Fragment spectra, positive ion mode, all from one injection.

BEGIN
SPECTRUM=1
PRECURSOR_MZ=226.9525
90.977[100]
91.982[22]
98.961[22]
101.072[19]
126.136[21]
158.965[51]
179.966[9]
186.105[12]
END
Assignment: Reads as salt cluster ion (C3HO4F3Na3+). This scan alone may not settle the call. Observed at 582 s.

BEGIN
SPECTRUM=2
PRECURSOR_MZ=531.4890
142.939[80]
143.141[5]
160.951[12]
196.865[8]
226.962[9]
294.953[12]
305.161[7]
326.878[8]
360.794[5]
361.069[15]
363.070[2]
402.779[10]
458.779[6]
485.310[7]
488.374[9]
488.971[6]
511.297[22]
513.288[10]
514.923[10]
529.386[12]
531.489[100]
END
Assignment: The ion is C32H64N2NaO2+. This ion alone may not settle the call. Some main peaks are unassigned, so the spectrum may be mixed. Observed at 585 s.

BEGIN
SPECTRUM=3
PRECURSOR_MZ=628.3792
107.084[5] <C8H11+>
160.035[4] <C4H6N3O4+>
226.953[5]
255.227[4]
294.966[3]
326.891[3]
387.014[5]
404.123[28] <C22H18N3O5+>
405.132[5]
405.181[2] <C24H25N2O4+>
448.890[3]
465.061[1]
483.258[4] <C32H35O4+>
487.358[3]
516.245[11] <C30H34N3O5+>
517.251[5]
535.768[1]
556.757[3]
626.496[4]
628.374[100] <C38H50N3O5+ (precursor)>
END
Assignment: Tentatively Bemotrizinol, CCCCC(CC)COc1ccc(-c2nc(-c3ccc(OC)cc3)nc(-c3ccc(OCC(CC)CCCC)cc3O)n2)c(O)c1 or a related isomer (C38H49N3O5, [M+H]+). Observed at 590 s.
Chance of each structure for C38H49N3O5 [M+H]+: Bemotrizinol, CCCCC(CC)COc1ccc(-c2nc(-c3ccc(OC)cc3)nc(-c3ccc(OCC(CC)CCCC)cc3O)n2)c(O)c1 (0.33); something else (0.67)

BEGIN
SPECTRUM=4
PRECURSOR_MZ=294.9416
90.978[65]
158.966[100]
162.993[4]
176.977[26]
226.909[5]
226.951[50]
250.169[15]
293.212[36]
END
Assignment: Reads as salt cluster ion (C4O4F6Na3+). Observed at 593 s.

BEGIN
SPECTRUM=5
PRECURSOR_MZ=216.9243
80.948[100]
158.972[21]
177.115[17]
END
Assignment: Reads as salt cluster ion (C2H2O4ClNa4+). This scan alone may not settle the call. Observed at 593 s.

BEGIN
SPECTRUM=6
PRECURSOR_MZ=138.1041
80.954[19]
98.096[27] <C6H12N+>
138.102[100] <C7H12N3+ (precursor)>
END
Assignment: Ion C7H12N3+, likely [M+H]+ of C7H11N3; structure open. This scan alone may not settle the call. Observed at 594 s.
Chance of each structure for C7H11N3 [M+H]+: 2,3,4,6,7,8-hexahydropyrido[3,2-d]pyrimidine, C1CN=C2CNCN=C2C1 (0.20); 2,4,7-trimethyl-6H-1,3,5-triazepine, CC1=NC(C)=NC(C)=NC1 (0.07); 2-methyl-4,5,6,7-tetrahydropyrazolo[4,3-c]pyridine, Cn1cc2c(n1)CCNC2 (0.05); something else (0.68)

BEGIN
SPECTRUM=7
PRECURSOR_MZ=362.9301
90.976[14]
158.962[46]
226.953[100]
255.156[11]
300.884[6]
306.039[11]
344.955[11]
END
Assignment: Reads as inorganic or metal-containing ion. This scan alone may not settle the call. Observed at 595 s.

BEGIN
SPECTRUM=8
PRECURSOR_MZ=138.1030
97.076[68] <C5H9N2+>
120.054[16]
138.104[100] <C7H12N3+ (precursor)>
END
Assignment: The ion is C7H12N3+. This scan alone may not settle the call. Observed at 596 s.

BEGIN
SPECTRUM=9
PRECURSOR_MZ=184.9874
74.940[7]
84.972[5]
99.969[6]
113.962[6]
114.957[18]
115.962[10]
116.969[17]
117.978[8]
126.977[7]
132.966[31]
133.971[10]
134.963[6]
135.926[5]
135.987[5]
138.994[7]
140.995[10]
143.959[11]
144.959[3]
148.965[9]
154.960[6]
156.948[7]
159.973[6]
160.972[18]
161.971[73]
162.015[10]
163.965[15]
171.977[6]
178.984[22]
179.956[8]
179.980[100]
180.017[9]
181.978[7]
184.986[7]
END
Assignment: Reads as inorganic or metal-containing ion. This scan alone may not settle the call. Observed at 600 s.

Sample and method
Species: Homo sapiens
Instrument: maXis
Study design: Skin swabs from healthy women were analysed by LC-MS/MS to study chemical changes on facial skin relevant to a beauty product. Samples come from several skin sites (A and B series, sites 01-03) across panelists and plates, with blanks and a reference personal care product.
Extract: ethanol-water 1:1
Method: C18 reverse phase, ESI positive, maXis
Clinical group: healthy
Material: facial skin swab
Title: Shiseido skin samples
Tags: skin, beauty products
